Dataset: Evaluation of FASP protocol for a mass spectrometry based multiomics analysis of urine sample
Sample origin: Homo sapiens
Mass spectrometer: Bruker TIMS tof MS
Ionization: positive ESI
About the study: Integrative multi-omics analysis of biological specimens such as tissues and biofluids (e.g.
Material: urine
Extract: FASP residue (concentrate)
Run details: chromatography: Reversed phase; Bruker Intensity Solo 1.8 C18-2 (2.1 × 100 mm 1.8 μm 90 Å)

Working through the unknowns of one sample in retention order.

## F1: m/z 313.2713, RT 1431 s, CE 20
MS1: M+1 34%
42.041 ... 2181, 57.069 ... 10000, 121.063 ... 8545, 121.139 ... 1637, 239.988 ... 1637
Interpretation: Tentative composition C19H37O3+. This scan alone may not settle the call. Some main peaks are unassigned, so the spectrum may be mixed.

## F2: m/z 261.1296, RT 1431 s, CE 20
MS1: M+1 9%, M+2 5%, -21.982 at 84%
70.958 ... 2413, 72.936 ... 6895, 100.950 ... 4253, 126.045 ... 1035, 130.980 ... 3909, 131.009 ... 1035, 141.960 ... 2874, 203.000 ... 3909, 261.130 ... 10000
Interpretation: The ion is C10H22NaO6+. This ion alone may not settle the call. Some main peaks are unassigned, so the spectrum may be mixed.

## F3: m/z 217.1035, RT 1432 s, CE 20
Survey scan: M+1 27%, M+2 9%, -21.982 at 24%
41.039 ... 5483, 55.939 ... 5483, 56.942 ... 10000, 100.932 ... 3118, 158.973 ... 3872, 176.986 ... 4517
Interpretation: Reads as inorganic or metal-containing ion. This scan alone may not settle the call. (p = 0.78)

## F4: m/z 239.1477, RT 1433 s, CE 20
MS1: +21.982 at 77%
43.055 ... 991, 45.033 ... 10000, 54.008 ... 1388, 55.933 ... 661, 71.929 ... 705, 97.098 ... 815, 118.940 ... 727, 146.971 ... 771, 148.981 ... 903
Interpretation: Likely formula C10H22O6 ([M+H]+, ion C10H23O6+). This scan alone may not settle the call. (p = 0.92).
Structure candidates for C10H22O6 [M+H]+, most likely first: pentaethylene glycol, OCCOCCOCCOCCOCCO: 46%; none of these: 54%
Annotated peaks: 45.033 = C2H5O+; 43.055 = C3H7+

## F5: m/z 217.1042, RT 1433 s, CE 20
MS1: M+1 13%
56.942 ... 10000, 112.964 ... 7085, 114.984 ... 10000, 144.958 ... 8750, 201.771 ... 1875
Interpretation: Reads as inorganic or metal-containing ion. This scan alone may not settle the call. (p = 0.76)

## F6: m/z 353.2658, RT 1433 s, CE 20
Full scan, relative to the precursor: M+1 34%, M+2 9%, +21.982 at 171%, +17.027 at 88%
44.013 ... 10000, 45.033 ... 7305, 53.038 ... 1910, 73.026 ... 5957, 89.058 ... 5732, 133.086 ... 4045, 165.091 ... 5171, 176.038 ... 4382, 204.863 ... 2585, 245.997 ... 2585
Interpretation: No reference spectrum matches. Formula: undetermined. Fragments with one fitting formula: 133.086 C6H13O3+, 53.038 C4H5+, 45.033 C2H5O+. Often a marker: 133.086 (polyethylene glycol unit); isomers are possible.

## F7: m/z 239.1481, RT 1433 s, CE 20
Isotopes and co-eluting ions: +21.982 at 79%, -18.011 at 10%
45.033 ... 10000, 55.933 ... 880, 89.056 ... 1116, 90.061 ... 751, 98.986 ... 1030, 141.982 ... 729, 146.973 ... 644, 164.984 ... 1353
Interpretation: Likely formula C10H22O6 ([M+H]+, ion C10H23O6+). This scan alone may not settle the call. (p = 0.92).
Structure candidates for C10H22O6 [M+H]+, most likely first: pentaethylene glycol, OCCOCCOCCOCCOCCO: 46%; none of these: 54%
Annotated peaks: 45.033 = C2H5O+

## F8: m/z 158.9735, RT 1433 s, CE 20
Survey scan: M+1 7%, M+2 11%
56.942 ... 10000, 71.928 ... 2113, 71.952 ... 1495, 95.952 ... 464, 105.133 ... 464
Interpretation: Reads as inorganic or metal-containing ion. (p = 0.65)

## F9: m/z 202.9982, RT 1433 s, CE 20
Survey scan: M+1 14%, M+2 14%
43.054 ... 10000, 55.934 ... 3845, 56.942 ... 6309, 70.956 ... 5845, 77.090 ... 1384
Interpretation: Reads as inorganic or metal-containing ion. (p = 0.65)

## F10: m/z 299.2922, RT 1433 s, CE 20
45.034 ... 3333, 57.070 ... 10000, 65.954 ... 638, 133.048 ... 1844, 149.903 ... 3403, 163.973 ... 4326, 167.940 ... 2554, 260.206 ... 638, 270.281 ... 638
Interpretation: Tentative composition C19H39O2+. This scan alone may not settle the call. (p = 0.76).
Structure candidates for C19H38O2 [M+H]+, most likely first: FA 19:0, CCCCCCCCCCCCCCCCCCC(=O)O: 9%; Ethyl heptadecanoate, CCCCCCCCCCCCCCCCC(=O)OCC: 3%; none of these: 88%
Annotated peaks: 57.070 = C4H9+; 45.034 = C2H5O+

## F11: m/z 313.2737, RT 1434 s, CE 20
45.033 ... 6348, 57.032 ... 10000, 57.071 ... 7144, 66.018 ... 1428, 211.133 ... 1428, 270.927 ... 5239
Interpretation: Tentative composition C19H37O3+. This scan alone may not settle the call.

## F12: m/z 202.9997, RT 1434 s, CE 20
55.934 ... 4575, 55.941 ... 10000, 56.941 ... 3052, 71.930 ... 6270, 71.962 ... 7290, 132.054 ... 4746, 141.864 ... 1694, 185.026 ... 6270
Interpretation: Reads as inorganic or metal-containing ion. (p = 0.65)

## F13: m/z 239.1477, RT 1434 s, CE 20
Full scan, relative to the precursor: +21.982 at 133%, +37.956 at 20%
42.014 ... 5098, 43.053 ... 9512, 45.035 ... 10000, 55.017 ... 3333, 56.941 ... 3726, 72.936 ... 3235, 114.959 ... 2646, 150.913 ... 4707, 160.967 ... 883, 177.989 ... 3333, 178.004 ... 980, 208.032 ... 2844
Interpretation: The ion is C10H23O6+. This scan alone may not settle the call. Some main peaks are unassigned, so the spectrum may be mixed.

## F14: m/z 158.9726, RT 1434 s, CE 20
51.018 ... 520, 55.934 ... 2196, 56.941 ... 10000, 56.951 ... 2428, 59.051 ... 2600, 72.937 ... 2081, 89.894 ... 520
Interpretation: Reads as inorganic or metal-containing ion. This scan alone may not settle the call. (p = 0.78)

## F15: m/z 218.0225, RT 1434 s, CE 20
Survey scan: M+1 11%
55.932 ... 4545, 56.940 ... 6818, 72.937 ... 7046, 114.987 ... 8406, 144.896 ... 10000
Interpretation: Reads as inorganic or metal-containing ion. (p = 0.65)

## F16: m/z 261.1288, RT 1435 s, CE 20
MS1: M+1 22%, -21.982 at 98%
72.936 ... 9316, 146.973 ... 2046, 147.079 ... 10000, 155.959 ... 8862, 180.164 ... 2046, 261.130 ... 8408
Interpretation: Tentative composition C10H22NaO6+. This ion alone may not settle the call. Some main peaks are unassigned, so the spectrum may be mixed.

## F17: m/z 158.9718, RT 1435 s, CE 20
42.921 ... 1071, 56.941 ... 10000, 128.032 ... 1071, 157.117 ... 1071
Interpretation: Reads as inorganic or metal-containing ion. (p = 0.65)

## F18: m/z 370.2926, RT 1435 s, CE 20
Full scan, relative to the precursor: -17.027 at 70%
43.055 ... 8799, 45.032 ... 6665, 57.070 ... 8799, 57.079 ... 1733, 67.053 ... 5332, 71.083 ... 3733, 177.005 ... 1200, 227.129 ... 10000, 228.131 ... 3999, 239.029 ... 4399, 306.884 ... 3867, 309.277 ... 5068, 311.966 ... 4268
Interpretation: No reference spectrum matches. Formula: undetermined. Fragments with one fitting formula: 57.070 C4H9+, 43.055 C3H7+.

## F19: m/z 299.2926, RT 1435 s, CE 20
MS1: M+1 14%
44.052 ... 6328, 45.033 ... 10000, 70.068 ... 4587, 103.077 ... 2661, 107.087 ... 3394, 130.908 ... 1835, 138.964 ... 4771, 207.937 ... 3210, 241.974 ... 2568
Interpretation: Tentative composition C19H39O2+. This scan alone may not settle the call. Some main peaks are unassigned, so the spectrum may be mixed.

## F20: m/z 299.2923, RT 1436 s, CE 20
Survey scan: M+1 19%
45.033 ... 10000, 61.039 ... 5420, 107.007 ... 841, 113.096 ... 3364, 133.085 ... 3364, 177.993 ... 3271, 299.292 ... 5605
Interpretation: Tentative composition C19H39O2+. This scan alone may not settle the call. (p = 0.77).
Structure candidates for C19H38O2 [M+H]+, most likely first: FA 19:0, CCCCCCCCCCCCCCCCCCC(=O)O: 9%; Ethyl heptadecanoate, CCCCCCCCCCCCCCCCC(=O)OCC: 3%; none of these: 88%
Annotated peaks: 299.292 = precursor; 113.096 = C7H13O+; 45.033 = C2H5O+

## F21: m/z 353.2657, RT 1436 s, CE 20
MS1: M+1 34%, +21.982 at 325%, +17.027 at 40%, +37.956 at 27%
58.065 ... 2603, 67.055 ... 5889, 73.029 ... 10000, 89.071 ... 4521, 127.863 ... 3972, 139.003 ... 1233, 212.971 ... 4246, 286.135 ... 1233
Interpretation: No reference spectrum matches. Formula: undetermined. Fragments with one fitting formula: 73.029 C3H5O2+, 58.065 C3H8N+.

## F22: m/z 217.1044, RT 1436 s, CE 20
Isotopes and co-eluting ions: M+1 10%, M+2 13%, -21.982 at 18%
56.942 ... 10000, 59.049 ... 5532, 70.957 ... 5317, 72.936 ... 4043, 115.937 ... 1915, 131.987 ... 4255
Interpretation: Reads as inorganic or metal-containing ion. This scan alone may not settle the call. (p = 0.77)

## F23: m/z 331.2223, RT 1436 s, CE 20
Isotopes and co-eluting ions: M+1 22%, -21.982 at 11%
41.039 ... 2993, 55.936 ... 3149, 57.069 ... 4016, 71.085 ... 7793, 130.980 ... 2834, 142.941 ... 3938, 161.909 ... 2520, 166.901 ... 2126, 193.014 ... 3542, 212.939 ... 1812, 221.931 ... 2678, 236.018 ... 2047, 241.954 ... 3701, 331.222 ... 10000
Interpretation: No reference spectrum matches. Formula: undetermined. Fragments with one fitting formula: 71.085 C5H11+, 57.069 C4H9+, 41.039 C3H5+.

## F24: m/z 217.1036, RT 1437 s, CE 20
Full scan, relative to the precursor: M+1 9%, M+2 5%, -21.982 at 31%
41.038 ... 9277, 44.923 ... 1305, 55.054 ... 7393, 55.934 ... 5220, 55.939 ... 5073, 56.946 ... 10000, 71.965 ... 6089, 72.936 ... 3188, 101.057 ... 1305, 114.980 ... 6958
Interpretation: Reads as inorganic or metal-containing ion. This scan alone may not settle the call. (p = 0.78)

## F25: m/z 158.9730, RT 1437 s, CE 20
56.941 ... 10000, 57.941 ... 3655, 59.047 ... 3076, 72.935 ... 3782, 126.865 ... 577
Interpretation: Reads as inorganic or metal-containing ion. This scan alone may not settle the call. (p = 0.78)

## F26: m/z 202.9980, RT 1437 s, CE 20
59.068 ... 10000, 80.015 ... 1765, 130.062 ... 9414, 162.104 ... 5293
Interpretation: Reads as inorganic or metal-containing ion. This scan alone may not settle the call. (p = 0.78)

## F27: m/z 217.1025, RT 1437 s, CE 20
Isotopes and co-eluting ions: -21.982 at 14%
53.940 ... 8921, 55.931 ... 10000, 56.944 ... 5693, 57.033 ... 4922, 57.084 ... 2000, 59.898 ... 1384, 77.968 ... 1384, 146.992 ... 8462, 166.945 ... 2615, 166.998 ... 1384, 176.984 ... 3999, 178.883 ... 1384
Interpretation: Reads as inorganic or metal-containing ion. This scan alone may not settle the call. (p = 0.78)

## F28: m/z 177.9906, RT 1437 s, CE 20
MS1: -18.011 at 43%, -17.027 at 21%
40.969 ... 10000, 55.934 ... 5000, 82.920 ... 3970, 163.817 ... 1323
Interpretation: Reads as inorganic or metal-containing ion. (p = 0.65)

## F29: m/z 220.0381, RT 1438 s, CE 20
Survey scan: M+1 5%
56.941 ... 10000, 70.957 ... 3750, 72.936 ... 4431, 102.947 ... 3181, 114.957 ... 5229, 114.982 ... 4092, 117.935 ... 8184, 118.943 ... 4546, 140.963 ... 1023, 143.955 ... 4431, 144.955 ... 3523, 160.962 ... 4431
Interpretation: Reads as inorganic or metal-containing ion. (p = 0.65)
